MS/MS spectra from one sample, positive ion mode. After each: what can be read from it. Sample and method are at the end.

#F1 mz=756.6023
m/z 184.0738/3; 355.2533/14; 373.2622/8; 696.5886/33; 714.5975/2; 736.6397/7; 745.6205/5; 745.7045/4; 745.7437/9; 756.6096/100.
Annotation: Formula candidates: C43H82NO9+ 0.12. Retention time: 9.3 min.

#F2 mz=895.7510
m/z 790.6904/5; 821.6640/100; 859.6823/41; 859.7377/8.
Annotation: Ion formula probably C56H99N2O6+. This ion alone may not settle the call. (p = 0.76). Retention time: 9.7 min.
Peaks:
  m/z 821.6640 C53H89O6+
  m/z 790.6904 C49H92NO6+

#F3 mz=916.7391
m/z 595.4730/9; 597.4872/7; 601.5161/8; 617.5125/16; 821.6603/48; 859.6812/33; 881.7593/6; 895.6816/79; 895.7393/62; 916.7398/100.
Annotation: Ion formula probably C59H98NO6+. Retention time: 9.7 min.

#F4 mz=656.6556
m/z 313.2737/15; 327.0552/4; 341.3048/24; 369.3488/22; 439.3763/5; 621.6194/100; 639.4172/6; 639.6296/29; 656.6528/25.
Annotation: Ion formula probably C41H86NO4+. Retention time: 9.7 min.
Peaks:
  m/z 656.6528 C41H86NO4+ (precursor)
  m/z 639.6296 C41H83O4+
  m/z 621.6194 C41H81O3+
  m/z 341.3048 C21H41O3+
  m/z 313.2737 C19H37O3+

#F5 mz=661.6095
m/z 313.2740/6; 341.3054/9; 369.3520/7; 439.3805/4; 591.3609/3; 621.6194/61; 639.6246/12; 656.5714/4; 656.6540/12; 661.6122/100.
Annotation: Ion formula probably C41H82NaO4+. Retention time: 9.8 min.
Peaks:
  m/z 661.6122 C41H82NaO4+ (precursor)
  m/z 621.6194 C41H81O3+
  m/z 341.3054 C21H41O3+
  m/z 313.2740 C19H37O3+

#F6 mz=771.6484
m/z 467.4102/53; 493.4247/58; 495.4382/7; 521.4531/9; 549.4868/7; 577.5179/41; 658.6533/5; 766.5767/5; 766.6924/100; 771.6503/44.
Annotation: Composition C47H88NaO6+; not identified further. Likely class: Glycerolipids. This ion alone may not settle the call. (p = 0.98). Retention time: 9.9 min.
Peaks:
  m/z 771.6503 C47H88NaO6+ (precursor)
  m/z 521.4531 C31H62NaO4+

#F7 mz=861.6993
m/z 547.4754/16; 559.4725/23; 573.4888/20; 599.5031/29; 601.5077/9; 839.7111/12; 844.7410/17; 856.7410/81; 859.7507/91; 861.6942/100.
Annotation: Composition C54H94NaO6+; not identified further. This ion alone may not settle the call. Retention time: 10.0 min.

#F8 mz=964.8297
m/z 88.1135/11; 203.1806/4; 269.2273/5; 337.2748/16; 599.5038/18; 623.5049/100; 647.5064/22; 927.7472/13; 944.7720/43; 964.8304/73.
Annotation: Ion C62H110NO6+, likely [M+NH4]+ of C62H106O6; structure open. Likely class: Glycerolipids. (p = 0.82). Retention time: 10.0 min.
Peaks:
  m/z 964.8304 C62H110NO6+ (precursor)
  m/z 623.5049 C41H67O4+
  m/z 599.5038 C39H67O4+
  m/z 337.2748 C21H37O3+
  m/z 269.2273 C20H29+
  m/z 203.1806 C15H23+

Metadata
Sample origin: Mus musculus
Time: 10 months
Material: plasma
Treatment: maternal control diet plus BPA
Dataset: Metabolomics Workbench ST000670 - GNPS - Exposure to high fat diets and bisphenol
